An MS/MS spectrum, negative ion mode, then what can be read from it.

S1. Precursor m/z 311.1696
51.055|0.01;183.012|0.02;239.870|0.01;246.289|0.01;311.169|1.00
Tentatively C11-LAS, CCCCCCC(CCCC)c1ccc(S(=O)(=O)O)cc1 or a related isomer (C17H28O3S, [M-H]-).

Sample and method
Sample origin: Homo sapiens
Acquired on: Thermo Q Exactive Orbitrap
Strain: LNCaP AI
Material: LNCaP AI cells
Method: negative polarity, reversed-phase C18
Extract: butanol-methanol (1:1)
Sample: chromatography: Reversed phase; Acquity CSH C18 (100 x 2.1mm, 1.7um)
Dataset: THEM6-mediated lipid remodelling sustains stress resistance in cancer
